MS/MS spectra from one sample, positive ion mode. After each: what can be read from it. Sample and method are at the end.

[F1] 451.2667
84.081,3 C5H10N+;
86.096,10 C5H12N+;
116.068,7;
129.102,6;
130.097,7 C5H12N3O+;
133.096,4 C5H13N2O2+;
136.075,84 C8H10NO+;
137.078,8;
156.112,12 C7H14N3O+;
158.092,15 C6H12N3O2+;
175.118,60 C6H15N4O2+;
249.160,35 C14H21N2O2+;
250.159,6 C18H20N+;
271.177,31;
272.182,5;
277.154,9 C15H21N2O3+ (C6H14N4O2 lost);
288.203,5;
416.232,4;
434.240,8 C21H32N5O5+ (NH3 lost);
451.267,100 C21H35N6O5+ (precursor)
Annotation: Tentatively tyrosylisoleucylarginine, CCC(C)C(NC(=O)C(N)Cc1ccc(O)cc1)C(=O)NC(CCCN=C(N)N)C(=O)O or a related isomer (C21H34N6O5, [M+H]+). (p = 0.52). Observed at 36 s.
Possible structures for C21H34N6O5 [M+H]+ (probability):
  tyrosylleucylarginine, CC(C)CC(NC(=O)C(N)Cc1ccc(O)cc1)C(=O)NC(CCCN=C(N)N)C(=O)O (0.08)
  tyrosylisoleucylarginine, CCC(C)C(NC(=O)C(N)Cc1ccc(O)cc1)C(=O)NC(CCCN=C(N)N)C(=O)O (0.05)
  something else (0.87)

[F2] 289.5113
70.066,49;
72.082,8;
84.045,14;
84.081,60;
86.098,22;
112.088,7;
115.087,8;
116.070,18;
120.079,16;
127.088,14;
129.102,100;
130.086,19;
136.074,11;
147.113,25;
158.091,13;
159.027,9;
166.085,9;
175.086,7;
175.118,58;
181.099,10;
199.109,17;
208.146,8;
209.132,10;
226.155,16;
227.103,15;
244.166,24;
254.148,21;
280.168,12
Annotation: Small ions: 84.081 C5H10N+, 84.045 C4H6NO+. Possible markers: 84.081 (lysine or pipecolate immonium). Observed at 36 s.

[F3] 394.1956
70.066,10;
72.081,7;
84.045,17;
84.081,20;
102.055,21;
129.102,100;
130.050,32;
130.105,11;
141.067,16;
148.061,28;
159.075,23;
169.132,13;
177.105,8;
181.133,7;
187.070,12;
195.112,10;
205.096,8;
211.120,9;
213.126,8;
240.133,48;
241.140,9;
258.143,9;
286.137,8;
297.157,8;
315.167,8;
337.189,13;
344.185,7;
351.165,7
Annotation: Small ions: 159.075 C6H11N2O3+, 130.050 C5H8NO3+, 102.055 C4H8NO2+. Observed at 37 s.

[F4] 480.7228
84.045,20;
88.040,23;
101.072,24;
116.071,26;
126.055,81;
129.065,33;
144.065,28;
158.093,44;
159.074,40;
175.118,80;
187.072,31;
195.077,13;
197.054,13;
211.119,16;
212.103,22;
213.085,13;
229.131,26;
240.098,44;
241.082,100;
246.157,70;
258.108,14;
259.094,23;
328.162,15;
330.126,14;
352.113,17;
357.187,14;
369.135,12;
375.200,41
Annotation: Small ions: 144.065 C6H10NO3+, 129.065 C5H9N2O2+, 116.071 C5H10NO2+, 88.040 C3H6NO2+, 84.045 C4H6NO+. Possible markers: 84.045 (glutamate or glutamine fragment). Observed at 44 s.

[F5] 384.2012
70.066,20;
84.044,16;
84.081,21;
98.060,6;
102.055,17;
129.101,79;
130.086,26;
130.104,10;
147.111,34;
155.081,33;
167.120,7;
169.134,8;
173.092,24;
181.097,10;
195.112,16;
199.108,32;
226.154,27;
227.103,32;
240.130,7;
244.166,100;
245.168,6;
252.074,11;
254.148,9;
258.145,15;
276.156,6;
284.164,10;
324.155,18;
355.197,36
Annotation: Small ions: 147.111 C6H15N2O2+, 102.055 C4H8NO2+, 98.060 C5H8NO+, 84.044 C4H6NO+. Possible markers: 84.044 (glutamate or glutamine fragment). Formula candidates: C20H26N5O3+, score 0.14. Observed at 46 s.

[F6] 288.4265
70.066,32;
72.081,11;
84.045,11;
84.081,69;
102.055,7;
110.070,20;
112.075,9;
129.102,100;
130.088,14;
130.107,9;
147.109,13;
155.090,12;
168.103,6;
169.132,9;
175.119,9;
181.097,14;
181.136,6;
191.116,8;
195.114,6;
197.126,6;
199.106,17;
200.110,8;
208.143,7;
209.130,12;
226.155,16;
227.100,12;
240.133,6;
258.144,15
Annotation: Small ions: 84.081 C5H10N+, 72.081 C4H10N+. Possible markers: 84.081 (lysine or pipecolate immonium). Observed at 47 s.

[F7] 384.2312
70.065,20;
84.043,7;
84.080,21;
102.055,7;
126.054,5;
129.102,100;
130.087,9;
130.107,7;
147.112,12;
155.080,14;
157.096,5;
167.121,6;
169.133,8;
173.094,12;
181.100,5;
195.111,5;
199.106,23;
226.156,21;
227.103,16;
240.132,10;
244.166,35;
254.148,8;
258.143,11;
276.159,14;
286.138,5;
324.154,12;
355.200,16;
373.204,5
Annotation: Small ions: 147.112 C6H15N2O2+, 102.055 C4H8NO2+, 84.080 C5H10N+, 84.043 C4H6NO+, 70.065 C4H8N+. Possible markers: 84.080 (lysine or pipecolate immonium), 70.065 (proline immonium). Observed at 47 s.

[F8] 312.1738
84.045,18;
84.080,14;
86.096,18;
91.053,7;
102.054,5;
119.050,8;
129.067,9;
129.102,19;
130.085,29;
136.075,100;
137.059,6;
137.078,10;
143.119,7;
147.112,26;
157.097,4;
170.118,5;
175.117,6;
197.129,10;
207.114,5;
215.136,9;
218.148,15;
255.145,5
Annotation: Small ions: 147.112 C6H15N2O2+, 91.053 C7H7+, 86.096 C5H12N+, 84.080 C5H10N+. Possible markers: 86.096 (leucine or isoleucine immonium). Observed at 49 s.

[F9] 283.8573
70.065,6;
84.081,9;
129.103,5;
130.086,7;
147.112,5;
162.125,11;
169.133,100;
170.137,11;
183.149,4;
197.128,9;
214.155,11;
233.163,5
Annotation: Small ions: 70.065 C4H8N+. Observed at 50 s.

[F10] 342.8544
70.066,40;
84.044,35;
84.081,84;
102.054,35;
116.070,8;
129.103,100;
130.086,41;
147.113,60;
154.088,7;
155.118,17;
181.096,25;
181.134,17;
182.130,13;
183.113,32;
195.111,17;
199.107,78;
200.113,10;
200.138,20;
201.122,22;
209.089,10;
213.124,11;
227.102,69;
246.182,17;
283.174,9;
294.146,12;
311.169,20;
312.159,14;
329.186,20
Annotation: Small ions: 130.086 C6H12NO2+, 116.070 C5H10NO2+, 102.054 C4H8NO2+, 84.081 C5H10N+, 84.044 C4H6NO+, 70.066 C4H8N+. Possible markers: 84.081 (lysine or pipecolate immonium), 84.044 (glutamate or glutamine fragment), 70.066 (proline immonium). Observed at 50 s.

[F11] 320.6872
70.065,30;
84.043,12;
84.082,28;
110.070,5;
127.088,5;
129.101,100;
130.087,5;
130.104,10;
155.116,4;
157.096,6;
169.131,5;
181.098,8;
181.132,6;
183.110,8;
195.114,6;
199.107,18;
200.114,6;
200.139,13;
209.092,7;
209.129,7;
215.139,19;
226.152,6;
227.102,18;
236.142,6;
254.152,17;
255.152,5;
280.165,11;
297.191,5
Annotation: Small ions: 84.043 C4H6NO+, 70.065 C4H8N+. Possible markers: 70.065 (proline immonium). Observed at 51 s.

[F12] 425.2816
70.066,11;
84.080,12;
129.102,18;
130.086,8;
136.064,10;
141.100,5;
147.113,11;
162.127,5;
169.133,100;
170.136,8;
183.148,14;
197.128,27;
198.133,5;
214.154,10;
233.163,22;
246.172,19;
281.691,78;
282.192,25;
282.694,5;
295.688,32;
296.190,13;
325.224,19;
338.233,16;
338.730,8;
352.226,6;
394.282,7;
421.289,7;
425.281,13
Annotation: Small ions: 169.133 C9H17N2O+, 162.127 C11H16N+, 130.086 C6H12NO2+, 84.080 C5H10N+. Observed at 51 s.

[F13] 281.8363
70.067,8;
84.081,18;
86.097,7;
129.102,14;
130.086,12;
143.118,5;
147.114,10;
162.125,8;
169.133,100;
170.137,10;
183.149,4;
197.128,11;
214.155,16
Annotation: No confident match or formula. Observed at 52 s.

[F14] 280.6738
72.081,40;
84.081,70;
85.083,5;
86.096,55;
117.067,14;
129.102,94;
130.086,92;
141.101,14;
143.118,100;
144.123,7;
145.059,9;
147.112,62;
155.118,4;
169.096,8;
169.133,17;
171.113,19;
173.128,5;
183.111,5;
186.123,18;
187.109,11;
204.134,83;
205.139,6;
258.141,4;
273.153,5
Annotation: Small ions: 72.081 C4H10N+. Observed at 53 s.

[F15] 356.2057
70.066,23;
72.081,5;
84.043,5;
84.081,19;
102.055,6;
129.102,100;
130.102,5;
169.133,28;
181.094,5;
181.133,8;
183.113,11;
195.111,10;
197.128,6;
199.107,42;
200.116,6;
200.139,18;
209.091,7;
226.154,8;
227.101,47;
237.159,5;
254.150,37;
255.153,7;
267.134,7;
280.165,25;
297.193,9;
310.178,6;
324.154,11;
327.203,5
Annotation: Small ions: 169.133 C9H17N2O+, 102.055 C4H8NO2+, 84.081 C5H10N+, 84.043 C4H6NO+, 70.066 C4H8N+. Possible markers: 84.081 (lysine or pipecolate immonium), 70.066 (proline immonium). Observed at 54 s.

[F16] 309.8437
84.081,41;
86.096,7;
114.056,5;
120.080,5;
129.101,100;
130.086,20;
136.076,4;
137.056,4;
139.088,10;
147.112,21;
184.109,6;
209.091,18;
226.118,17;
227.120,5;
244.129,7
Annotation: Small ions: 86.096 C5H12N+, 84.081 C5H10N+. Possible markers: 84.081 (lysine or pipecolate immonium). Observed at 54 s.

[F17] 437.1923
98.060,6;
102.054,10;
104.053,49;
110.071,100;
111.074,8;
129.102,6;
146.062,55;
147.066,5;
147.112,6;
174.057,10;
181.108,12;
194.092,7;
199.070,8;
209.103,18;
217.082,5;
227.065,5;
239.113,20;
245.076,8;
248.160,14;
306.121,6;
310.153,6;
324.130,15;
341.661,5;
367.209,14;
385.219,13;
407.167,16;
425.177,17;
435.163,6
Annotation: Small ions: 102.054 C4H8NO2+, 98.060 C5H8NO+. Observed at 55 s.

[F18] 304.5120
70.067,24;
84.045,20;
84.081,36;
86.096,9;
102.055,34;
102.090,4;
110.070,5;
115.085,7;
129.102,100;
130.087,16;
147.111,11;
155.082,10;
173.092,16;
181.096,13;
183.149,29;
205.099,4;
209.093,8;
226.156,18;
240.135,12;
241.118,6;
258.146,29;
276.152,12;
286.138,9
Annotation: Small ions: 102.055 C4H8NO2+, 86.096 C5H12N+, 84.081 C5H10N+. Possible markers: 84.081 (lysine or pipecolate immonium). Observed at 55 s.

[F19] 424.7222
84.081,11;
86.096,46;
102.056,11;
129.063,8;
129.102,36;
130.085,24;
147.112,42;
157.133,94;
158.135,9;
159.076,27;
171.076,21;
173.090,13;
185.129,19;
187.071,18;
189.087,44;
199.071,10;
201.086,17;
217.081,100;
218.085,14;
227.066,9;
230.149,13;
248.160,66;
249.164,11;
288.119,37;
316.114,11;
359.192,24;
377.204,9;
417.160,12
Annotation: Small ions: 171.076 C7H11N2O3+, 159.076 C6H11N2O3+, 157.133 C8H17N2O+, 86.096 C5H12N+, 84.081 C5H10N+. Possible markers: 86.096 (leucine or isoleucine immonium). Observed at 57 s.

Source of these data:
Source given for the study: food metagenome
MS platform: maXis
Study design: Untargeted LC-MS/MS foodomics survey of many different foods (plants, meats, fish, teas, nuts) extracted with ethanol. Each sample is a different food item, so the design is a catalogue of food types rather than an intervention.
Sample metadata: material: african catfish; food type: Catfish_cooked_NS_as_to_cooking_method; extract: ethanol; setting: food; method: C18 RP-UHPLC, positive mode, Bruker maXis Impact
Project: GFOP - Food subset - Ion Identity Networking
